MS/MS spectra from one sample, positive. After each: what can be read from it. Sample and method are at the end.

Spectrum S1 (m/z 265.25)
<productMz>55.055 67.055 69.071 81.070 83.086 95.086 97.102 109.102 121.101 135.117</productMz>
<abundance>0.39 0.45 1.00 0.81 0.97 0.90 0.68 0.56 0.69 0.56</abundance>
Not annotated. Eluted at 7.6 min.

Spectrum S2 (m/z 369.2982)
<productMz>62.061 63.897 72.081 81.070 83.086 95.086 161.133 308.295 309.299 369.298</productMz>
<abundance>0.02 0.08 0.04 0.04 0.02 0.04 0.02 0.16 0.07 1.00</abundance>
By mass alone: 161.133 C12H17+, 95.086 C7H11+, 83.086 C6H11+, 81.070 C6H9+, 72.081 C4H10N+, 62.061 C2H8NO+. Eluted at 7.6 min.

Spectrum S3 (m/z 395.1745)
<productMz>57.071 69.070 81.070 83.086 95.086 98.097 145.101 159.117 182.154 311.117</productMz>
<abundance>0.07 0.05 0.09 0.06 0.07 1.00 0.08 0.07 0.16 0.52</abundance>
By mass alone: 159.117 C12H15+, 145.101 C11H13+, 98.097 C6H12N+, 95.086 C7H11+, 83.086 C6H11+, 81.070 C6H9+, 69.070 C5H9+, 57.071 C4H9+. Eluted at 7.6 min.

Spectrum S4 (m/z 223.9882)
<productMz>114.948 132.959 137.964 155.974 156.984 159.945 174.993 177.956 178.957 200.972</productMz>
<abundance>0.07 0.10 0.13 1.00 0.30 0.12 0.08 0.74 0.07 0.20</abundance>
Likely inorganic or metal-containing ion. Estimated probability 0.80. Eluted at 7.6 min.

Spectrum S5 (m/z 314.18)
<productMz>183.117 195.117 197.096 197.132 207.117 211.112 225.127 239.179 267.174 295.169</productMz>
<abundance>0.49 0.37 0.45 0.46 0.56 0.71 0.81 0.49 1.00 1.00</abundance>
Not annotated. Eluted at 7.6 min.

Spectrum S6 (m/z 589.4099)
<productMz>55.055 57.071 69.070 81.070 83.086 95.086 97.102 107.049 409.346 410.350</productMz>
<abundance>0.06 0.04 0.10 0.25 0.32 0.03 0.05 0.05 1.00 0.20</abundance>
By mass alone: 97.102 C7H13+, 83.086 C6H11+, 81.070 C6H9+, 69.070 C5H9+. Eluted at 7.6 min.

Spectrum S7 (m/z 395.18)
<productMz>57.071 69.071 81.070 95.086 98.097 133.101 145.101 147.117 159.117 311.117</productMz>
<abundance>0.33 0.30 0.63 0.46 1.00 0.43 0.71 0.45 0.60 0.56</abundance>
By mass alone: 159.117 C12H15+, 147.117 C11H15+, 145.101 C11H13+, 133.101 C10H13+, 98.097 C6H12N+, 95.086 C7H11+, 81.070 C6H9+, 69.071 C5H9+. Eluted at 7.7 min.

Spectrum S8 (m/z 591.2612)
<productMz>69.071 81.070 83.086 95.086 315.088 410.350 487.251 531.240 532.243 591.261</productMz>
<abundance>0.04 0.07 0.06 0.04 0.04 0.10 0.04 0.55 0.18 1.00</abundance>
By mass alone: 95.086 C7H11+, 83.086 C6H11+, 81.070 C6H9+. Eluted at 7.7 min.

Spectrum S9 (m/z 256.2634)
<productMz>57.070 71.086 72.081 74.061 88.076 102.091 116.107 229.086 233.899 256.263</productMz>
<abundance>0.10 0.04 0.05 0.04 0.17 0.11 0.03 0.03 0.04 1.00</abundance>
By mass alone: 116.107 C6H14NO+, 102.091 C5H12NO+, 88.076 C4H10NO+, 74.061 C3H8NO+, 72.081 C4H10N+, 71.086 C5H11+, 57.070 C4H9+. Eluted at 7.7 min.

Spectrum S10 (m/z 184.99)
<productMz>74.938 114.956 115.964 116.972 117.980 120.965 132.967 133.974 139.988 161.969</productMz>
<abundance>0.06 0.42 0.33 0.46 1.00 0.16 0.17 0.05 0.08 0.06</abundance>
Likely inorganic or metal-containing ion. Estimated probability 0.80. Eluted at 7.7 min.

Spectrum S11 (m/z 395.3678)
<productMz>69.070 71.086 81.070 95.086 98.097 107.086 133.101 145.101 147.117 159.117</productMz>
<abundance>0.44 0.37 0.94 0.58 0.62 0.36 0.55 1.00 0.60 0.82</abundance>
By mass alone: 159.117 C12H15+, 147.117 C11H15+, 145.101 C11H13+, 133.101 C10H13+, 107.086 C8H11+, 98.097 C6H12N+, 95.086 C7H11+, 81.070 C6H9+, 71.086 C5H11+, 69.070 C5H9+. Eluted at 7.7 min.

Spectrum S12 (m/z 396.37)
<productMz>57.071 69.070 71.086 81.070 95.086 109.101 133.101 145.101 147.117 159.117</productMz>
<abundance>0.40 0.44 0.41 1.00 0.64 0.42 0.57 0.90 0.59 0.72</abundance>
By mass alone: 159.117 C12H15+, 147.117 C11H15+, 145.101 C11H13+, 133.101 C10H13+, 109.101 C8H13+, 95.086 C7H11+, 81.070 C6H9+, 71.086 C5H11+, 69.070 C5H9+. Eluted at 7.7 min.

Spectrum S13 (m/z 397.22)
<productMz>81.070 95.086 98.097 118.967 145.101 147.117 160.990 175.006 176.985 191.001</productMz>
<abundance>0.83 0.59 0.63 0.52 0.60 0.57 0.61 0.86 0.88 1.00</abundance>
By mass alone: 147.117 C11H15+, 145.101 C11H13+, 98.097 C6H12N+, 95.086 C7H11+, 81.070 C6H9+. Eluted at 7.7 min.

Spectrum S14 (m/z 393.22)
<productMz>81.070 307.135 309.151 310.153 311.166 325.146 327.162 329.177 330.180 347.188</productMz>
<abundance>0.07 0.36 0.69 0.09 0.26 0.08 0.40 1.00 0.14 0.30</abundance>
By mass alone: 81.070 C6H9+. Eluted at 7.7 min.

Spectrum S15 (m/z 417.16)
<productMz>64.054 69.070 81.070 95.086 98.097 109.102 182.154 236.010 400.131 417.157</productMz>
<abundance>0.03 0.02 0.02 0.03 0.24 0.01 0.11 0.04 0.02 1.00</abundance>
By mass alone: 109.102 C8H13+, 98.097 C6H12N+, 95.086 C7H11+, 81.070 C6H9+, 69.070 C5H9+. Eluted at 7.8 min.

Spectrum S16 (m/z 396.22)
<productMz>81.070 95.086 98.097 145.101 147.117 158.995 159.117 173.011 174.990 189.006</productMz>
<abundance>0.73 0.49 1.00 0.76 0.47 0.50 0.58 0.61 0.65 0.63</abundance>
Likely calcium adduct ion: CaC15H38N3O4S+. Estimated probability 0.65. Eluted at 7.8 min.

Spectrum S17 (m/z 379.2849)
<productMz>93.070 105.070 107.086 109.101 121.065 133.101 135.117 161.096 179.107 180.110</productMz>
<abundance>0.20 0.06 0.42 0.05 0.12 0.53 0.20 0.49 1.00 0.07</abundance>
By mass alone: 135.117 C10H15+, 133.101 C10H13+, 121.065 C8H9O+, 107.086 C8H11+, 105.070 C8H9+, 93.070 C7H9+. Eluted at 7.8 min.

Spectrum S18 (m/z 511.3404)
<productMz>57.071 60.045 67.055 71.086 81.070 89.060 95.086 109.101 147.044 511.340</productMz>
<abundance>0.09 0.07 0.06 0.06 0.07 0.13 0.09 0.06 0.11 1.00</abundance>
By mass alone: 109.101 C8H13+, 95.086 C7H11+, 89.060 C4H9O2+, 81.070 C6H9+, 71.086 C5H11+, 67.055 C5H7+, 60.045 C2H6NO+, 57.071 C4H9+. Eluted at 7.8 min.

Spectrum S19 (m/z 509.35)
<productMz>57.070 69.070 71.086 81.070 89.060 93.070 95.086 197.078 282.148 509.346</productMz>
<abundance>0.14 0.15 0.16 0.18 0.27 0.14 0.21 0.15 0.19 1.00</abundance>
By mass alone: 95.086 C7H11+, 93.070 C7H9+, 89.060 C4H9O2+, 81.070 C6H9+, 71.086 C5H11+, 69.070 C5H9+, 57.070 C4H9+. Eluted at 7.8 min.

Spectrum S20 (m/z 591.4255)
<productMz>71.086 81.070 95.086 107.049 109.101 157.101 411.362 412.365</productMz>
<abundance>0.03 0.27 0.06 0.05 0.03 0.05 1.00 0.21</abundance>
By mass alone: 95.086 C7H11+, 81.070 C6H9+. Eluted at 7.8 min.

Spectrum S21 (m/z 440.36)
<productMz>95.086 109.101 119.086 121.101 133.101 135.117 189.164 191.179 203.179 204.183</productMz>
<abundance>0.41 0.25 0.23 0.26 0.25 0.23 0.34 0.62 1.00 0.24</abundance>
Tentative composition C30H47O2+. The selected precursor is its M+1 isotope peak. Estimated probability 0.82. Eluted at 7.8 min.

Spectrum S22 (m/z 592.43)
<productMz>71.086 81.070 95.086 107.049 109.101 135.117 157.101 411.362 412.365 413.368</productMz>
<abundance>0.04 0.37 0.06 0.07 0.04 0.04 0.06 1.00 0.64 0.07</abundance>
Tentative composition C35H59O7+. The selected precursor is its M+1 isotope peak. Estimated probability 0.65. Eluted at 7.8 min.

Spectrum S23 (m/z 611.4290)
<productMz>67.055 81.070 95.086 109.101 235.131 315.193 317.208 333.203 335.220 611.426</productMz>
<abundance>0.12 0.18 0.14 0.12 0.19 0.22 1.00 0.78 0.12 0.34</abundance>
By mass alone: 109.101 C8H13+, 95.086 C7H11+, 81.070 C6H9+, 67.055 C5H7+. Eluted at 7.8 min.

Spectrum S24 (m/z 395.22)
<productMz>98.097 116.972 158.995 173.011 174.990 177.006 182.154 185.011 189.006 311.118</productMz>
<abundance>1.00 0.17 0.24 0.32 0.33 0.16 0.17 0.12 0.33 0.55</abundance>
By mass alone: 98.097 C6H12N+. Eluted at 7.8 min.

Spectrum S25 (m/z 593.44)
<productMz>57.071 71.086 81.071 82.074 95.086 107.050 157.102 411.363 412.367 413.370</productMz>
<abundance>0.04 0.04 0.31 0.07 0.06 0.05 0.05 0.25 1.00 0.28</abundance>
By mass alone: 107.050 C7H7O+, 95.086 C7H11+, 81.071 C6H9+. Eluted at 7.8 min.

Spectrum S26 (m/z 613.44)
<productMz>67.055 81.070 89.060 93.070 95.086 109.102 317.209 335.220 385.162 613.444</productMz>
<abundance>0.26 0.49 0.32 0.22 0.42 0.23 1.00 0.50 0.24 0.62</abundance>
By mass alone: 109.102 C8H13+, 95.086 C7H11+, 93.070 C7H9+, 89.060 C4H9O2+, 81.070 C6H9+. Eluted at 7.8 min.

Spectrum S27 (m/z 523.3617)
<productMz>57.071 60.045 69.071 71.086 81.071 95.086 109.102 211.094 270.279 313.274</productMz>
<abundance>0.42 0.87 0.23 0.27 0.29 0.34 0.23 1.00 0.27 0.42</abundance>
By mass alone: 109.102 C8H13+, 95.086 C7H11+, 81.071 C6H9+, 69.071 C5H9+. Eluted at 7.8 min.

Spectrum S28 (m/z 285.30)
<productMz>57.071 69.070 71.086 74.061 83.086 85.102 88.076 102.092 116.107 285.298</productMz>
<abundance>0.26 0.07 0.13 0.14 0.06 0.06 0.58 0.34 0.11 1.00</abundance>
By mass alone: 85.102 C6H13+, 83.086 C6H11+, 74.061 C3H8NO+, 71.086 C5H11+, 69.070 C5H9+. Eluted at 7.8 min.

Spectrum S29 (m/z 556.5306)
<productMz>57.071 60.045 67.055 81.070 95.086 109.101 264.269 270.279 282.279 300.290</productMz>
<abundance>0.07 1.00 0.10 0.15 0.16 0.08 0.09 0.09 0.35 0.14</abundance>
By mass alone: 109.101 C8H13+, 95.086 C7H11+, 81.070 C6H9+, 67.055 C5H7+. Eluted at 7.9 min.

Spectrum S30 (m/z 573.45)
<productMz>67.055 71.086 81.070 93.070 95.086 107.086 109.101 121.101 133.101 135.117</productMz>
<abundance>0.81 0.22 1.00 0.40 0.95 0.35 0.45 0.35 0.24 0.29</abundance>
By mass alone: 135.117 C10H15+, 133.101 C10H13+, 121.101 C9H13+, 109.101 C8H13+, 107.086 C8H11+, 95.086 C7H11+, 93.070 C7H9+, 81.070 C6H9+, 71.086 C5H11+, 67.055 C5H7+. Eluted at 7.9 min.

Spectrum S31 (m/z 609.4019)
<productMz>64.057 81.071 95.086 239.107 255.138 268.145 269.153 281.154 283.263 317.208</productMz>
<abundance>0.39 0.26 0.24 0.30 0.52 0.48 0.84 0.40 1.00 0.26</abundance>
By mass alone: 95.086 C7H11+, 81.071 C6H9+. Eluted at 7.9 min.

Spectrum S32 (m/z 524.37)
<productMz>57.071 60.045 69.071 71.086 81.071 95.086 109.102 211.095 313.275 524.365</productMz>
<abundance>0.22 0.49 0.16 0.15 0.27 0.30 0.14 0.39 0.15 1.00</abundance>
By mass alone: 109.102 C8H13+, 95.086 C7H11+. Eluted at 7.9 min.

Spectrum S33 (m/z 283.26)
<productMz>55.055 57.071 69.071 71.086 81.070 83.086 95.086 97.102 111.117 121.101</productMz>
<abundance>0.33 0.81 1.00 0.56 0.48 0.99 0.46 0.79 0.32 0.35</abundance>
By mass alone: 83.086 C6H11+, 81.070 C6H9+, 71.086 C5H11+, 69.071 C5H9+. Eluted at 7.9 min.

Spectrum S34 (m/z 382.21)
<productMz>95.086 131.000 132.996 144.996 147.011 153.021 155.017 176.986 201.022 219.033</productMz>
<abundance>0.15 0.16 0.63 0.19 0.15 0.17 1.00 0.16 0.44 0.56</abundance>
By mass alone: 95.086 C7H11+. Eluted at 7.9 min.

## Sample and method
Organism or sample type: Euphorbiaceae
MS platform: Q-Exactive Plus
Preparation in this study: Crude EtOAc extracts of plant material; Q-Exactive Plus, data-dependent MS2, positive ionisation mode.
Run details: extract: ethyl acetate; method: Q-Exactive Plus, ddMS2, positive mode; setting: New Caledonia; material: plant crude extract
Project: New Caledonian Euphorbiaceae part1
